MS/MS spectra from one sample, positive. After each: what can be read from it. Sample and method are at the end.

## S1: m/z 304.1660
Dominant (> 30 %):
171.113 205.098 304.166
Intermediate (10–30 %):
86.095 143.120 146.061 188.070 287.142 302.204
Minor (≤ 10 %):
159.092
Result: [M+H]+ of C16H21N3O3; probably Val-trp, CC(C)C(N)C(=O)NC(Cc1c[nH]c2ccccc12)C(=O)O or a near isomer. Likely class: Carboxylic acids and derivatives. RT 2.3 min.
Peak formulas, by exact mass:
86.095 C5H12N+
159.092 C10H11N2+ (C6H11NO3 lost)
171.113 C8H15N2O2+ (C8H7NO lost)
188.070 C11H10NO2+ (C5H12N2O lost)
205.098 C11H13N2O2+ (C5H9NO lost)
304.166 C16H22N3O3+ precursor
Possible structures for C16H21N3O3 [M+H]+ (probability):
Val-trp, CC(C)C(N)C(=O)NC(Cc1c[nH]c2ccccc12)C(=O)O 0.31
2-(2-aminopentanoylamino)-3-(1H-indol-3-yl)propanoic acid, CCCC(N)C(=O)NC(Cc1c[nH]c2ccccc12)C(=O)O 0.24
other 0.45

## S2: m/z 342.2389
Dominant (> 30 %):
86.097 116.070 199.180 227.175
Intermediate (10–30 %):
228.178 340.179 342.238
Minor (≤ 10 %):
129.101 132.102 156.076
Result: Ion C17H32N3O4+, likely [M+H]+ of C17H31N3O4; structure open. RT 2.3 min.
Peak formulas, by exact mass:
86.097 C5H12N+
116.070 C5H10NO2+
132.102 C6H14NO2+
156.076 C6H10N3O2+ (C11H22O2 lost)
199.180 C11H23N2O+ (C6H9NO3 lost)
227.175 C12H23N2O2+ (C5H9NO2 lost)
342.238 C17H32N3O4+ precursor
Possible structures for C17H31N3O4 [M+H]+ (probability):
Leu-Ile-Pro, CCC(C)C(NC(=O)C(N)CC(C)C)C(=O)N1CCCC1C(=O)O 0.18
Ile-Ile-Pro, CCC(C)C(N)C(=O)NC(C(=O)N1CCCC1C(=O)O)C(C)CC 0.17
Leu-Leu-Pro, CC(C)CC(N)C(=O)NC(CC(C)C)C(=O)N1CCCC1C(=O)O 0.15
Ile-Leu-Pro, CCC(C)C(N)C(=O)NC(CC(C)C)C(=O)N1CCCC1C(=O)O 0.12
other 0.38

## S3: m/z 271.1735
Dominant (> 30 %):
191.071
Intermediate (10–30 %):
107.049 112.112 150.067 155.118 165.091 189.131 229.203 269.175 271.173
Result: Low-mass fragments fit 112.112 C7H14N+. No formula scored well. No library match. RT 2.3 min.

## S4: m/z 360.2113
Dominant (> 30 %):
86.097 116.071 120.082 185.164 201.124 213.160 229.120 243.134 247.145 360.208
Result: Low-mass fragments fit 116.071 C5H10NO2+, 86.097 C5H12N+. No formula scored well. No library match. RT 2.3 min.

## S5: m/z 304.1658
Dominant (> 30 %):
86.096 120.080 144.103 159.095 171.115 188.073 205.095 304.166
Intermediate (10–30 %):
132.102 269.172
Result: Ion formula C16H22N3O3+; adduct and structure open. RT 2.3 min.

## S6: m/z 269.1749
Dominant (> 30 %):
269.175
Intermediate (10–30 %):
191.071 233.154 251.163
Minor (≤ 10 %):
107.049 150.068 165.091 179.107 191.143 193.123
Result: Ion C15H25O4+, likely [M+H]+ of C15H24O4; structure open. RT 2.3 min.
Peak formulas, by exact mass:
107.049 C7H7O+ (C8H18O3 lost)
150.068 C9H10O2+•
165.091 C10H13O2+ (C5H12O2 lost)
179.107 C11H15O2+ (C4H10O2 lost)
191.143 C13H19O+ (C2H6O3 lost)
193.123 C12H17O2+ (C3H8O2 lost)
233.154 C15H21O2+ (2 H2O lost)
251.163 C15H23O3+ (H2O lost)
269.175 C15H25O4+ precursor

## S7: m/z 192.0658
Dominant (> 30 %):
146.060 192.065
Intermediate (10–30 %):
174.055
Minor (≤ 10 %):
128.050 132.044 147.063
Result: [M+H]+ of C10H9NO3, probably (2-oxo-2,3-dihydro-1H-indol-3-yl)acetic acid, O=C(O)CC1C(O)=Nc2ccccc21. Likely class: Indoles and derivatives. RT 2.3 min.
Peak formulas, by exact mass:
128.050 C9H6N+ (CH2O2 + H2O lost)
146.060 C9H8NO+ (CH2O2 lost)
174.055 C10H8NO2+ (H2O lost)
192.065 C10H10NO3+ precursor
Possible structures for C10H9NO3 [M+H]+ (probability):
(2-oxo-2,3-dihydro-1H-indol-3-yl)acetic acid, O=C(O)CC1C(O)=Nc2ccccc21 0.78
4-hydroxy-1,2-dihydroquinoline-2-carboxylic acid, O=C(O)C1C=C(O)c2ccccc2N1 0.03
other 0.19

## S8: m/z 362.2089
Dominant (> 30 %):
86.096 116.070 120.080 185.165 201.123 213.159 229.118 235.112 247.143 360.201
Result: Ion formula probably C19H28N3O4+. This spectrum alone may not be enough to confirm it. RT 2.3 min.
Peak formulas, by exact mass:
86.096 C5H12N+
116.070 C5H10NO2+
185.165 C10H21N2O+ (C9H7NO3 lost)
201.123 C9H17N2O3+ (C10H11NO lost)
229.118 C10H17N2O4+ (C9H11N lost)
235.112 C17H15O+ (C2H13N3O3 lost)
Possible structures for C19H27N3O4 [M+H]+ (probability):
Val-Phe-Pro, CC(C)C(N)C(=O)NC(Cc1ccccc1)C(=O)N1CCCC1C(=O)O 0.25
other 0.75

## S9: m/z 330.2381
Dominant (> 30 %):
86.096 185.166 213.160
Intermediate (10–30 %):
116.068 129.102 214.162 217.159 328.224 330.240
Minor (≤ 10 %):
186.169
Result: Tentatively Ile-Val-Val, CCC(C)C(N)C(=O)NC(C(=O)NC(C(=O)O)C(C)C)C(C)C or a related isomer (C16H31N3O4, [M+H]+). RT 2.3 min.
Peak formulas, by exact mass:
86.096 C5H12N+
129.102 C6H13N2O+
185.166 C10H21N2O+ (C6H11NO3 lost)
213.160 C11H21N2O2+ (C5H11NO2 lost)
217.159 C15H21O+ (CH11N3O3 lost)
330.240 C16H32N3O4+ precursor
Possible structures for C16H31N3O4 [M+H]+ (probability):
Ile-Val-Val, CCC(C)C(N)C(=O)NC(C(=O)NC(C(=O)O)C(C)C)C(C)C 0.08
Leu-Val-Val, CC(C)CC(N)C(=O)NC(C(=O)NC(C(=O)O)C(C)C)C(C)C 0.06
other 0.86

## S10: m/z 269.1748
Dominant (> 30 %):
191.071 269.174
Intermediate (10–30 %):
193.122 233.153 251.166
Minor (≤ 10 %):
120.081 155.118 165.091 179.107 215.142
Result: Low-mass fragments fit 120.081 C8H10N+. No formula scored well. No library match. RT 2.3 min.

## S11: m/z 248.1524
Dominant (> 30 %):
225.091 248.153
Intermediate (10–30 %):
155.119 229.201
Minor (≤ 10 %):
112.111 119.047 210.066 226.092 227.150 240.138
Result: Low-mass fragments fit 155.119 C8H15N2O+, 112.111 C7H14N+. No formula scored well. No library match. RT 2.4 min.

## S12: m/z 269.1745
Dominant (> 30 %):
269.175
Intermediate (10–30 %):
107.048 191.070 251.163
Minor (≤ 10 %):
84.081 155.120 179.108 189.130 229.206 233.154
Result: Precursor loses H2O to 251.163, 2 H2O to 233.154. Low-mass fragments fit 84.081 C5H10N+. No formula scored well. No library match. RT 2.4 min.

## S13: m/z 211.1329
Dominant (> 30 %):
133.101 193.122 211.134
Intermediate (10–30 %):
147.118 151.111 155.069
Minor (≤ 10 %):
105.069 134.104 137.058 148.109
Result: [M+H]+ of C12H18O3, probably Jasmonic acid, CCC=CCC1C(=O)CCC1CC(=O)O. This scan alone may not settle the call. RT 2.4 min.
Peak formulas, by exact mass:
105.069 C8H9+ (C4H10O3 lost)
133.101 C10H13+ (C2H6O3 lost)
147.118 C11H15+ (CH2O2 + H2O lost)
193.122 C12H17O2+ (H2O lost)
211.134 C12H19O3+ precursor
Possible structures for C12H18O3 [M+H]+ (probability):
Jasmonic acid, CCC=CCC1C(=O)CCC1CC(=O)O 0.78
other 0.22

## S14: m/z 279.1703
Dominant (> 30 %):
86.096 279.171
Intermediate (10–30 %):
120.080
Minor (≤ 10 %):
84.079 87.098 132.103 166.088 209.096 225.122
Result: Ion C15H23N2O3+, likely [M+H]+ of C15H22N2O3; structure open. This scan alone may not settle the call. RT 2.4 min.
Peak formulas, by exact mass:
86.096 C5H12N+ (C10H11NO3 lost)
120.080 C8H10N+ (C7H13NO3 lost)
279.171 C15H23N2O3+ precursor

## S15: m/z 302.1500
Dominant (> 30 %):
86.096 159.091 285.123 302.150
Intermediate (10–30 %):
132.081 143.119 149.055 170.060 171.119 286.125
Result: [M+H]+ of C16H19N3O3; probably trp-pro, NC(Cc1c[nH]c2ccccc12)C(=O)N1CCCC1C(=O)O or a near isomer. Likely class: Carboxylic acids and derivatives. RT 2.4 min.
Peak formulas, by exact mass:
86.096 C5H12N+
132.081 C9H10N+ (C7H10N2O3 lost)
143.119 C7H15N2O+ (C9H5NO2 lost)
159.091 C10H11N2+ (C6H9NO3 lost)
170.060 C11H8NO+ (C5H12N2O2 lost)
285.123 C16H17N2O3+ (NH3 lost)
302.150 C16H20N3O3+ precursor
Possible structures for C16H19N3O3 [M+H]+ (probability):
trp-pro, NC(Cc1c[nH]c2ccccc12)C(=O)N1CCCC1C(=O)O 0.73
other 0.27

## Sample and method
Species: Mus musculus
MS platform: maXis
Health: TGFbrko
Time: 2-3 months
Method: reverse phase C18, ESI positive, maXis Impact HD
Material: feces
Antibiotics: none
Treatment: normal chow diet
Strain: FVB
Extract: ethanol-water (9:1)
Data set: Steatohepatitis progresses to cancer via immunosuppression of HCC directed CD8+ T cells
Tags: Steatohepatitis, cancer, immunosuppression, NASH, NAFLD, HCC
